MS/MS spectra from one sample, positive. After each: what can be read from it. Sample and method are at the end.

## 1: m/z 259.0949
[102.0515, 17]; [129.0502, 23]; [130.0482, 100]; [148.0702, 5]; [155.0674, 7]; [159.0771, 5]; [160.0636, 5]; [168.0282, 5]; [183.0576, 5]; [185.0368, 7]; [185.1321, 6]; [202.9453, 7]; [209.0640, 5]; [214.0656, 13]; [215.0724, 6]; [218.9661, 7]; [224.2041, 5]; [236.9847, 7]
Tentative composition C10H15N2O6+. This scan alone may not settle the call. (p = 0.88). Retention 20 s.
Annotated peaks: 168.0282 = C7H6NO4+ loss of C3H9NO2 | 159.0771 = C6H11N2O3+ loss of C4H4O3 | 130.0482 = C5H8NO3+ loss of C5H7NO3

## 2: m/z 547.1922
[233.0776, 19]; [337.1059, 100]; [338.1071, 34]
Candidate ion formulas, none certain: C26H31N2O11+ 0.10. Retention 46 s.

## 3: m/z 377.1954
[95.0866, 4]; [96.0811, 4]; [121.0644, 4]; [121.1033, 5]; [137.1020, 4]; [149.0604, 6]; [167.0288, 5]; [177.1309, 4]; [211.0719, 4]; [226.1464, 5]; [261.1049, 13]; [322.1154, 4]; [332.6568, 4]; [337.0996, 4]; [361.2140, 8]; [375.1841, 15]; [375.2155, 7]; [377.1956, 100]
By mass alone: 96.0811 C6H10N+, 95.0866 C7H11+. Retention 212 s.

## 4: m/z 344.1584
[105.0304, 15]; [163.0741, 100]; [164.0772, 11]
Candidate ion formulas, none certain: C18H22N3O4+ 0.08. Retention 274 s.

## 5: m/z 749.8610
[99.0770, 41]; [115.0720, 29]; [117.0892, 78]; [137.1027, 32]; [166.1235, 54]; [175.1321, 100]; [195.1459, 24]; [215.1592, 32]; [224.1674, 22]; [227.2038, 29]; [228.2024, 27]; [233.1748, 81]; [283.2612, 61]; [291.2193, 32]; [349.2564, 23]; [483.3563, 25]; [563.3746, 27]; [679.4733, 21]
By mass alone: 166.1235 C10H16NO+. Retention 408 s.

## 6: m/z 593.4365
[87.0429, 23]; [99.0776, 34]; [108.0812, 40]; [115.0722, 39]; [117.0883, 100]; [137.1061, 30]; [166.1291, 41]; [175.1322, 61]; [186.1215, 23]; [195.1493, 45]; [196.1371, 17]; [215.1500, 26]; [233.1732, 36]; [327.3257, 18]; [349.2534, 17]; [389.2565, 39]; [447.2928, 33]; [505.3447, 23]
By mass alone: 108.0812 C7H10N+, 87.0429 C4H7O2+. Retention 417 s.

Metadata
Organism or sample type: Homo sapiens
Instrument: maXis
Study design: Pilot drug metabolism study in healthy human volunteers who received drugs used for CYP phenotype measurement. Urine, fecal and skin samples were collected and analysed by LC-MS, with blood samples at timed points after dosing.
Clinical group: healthy
Material: skin
Study: DrugMetabolism
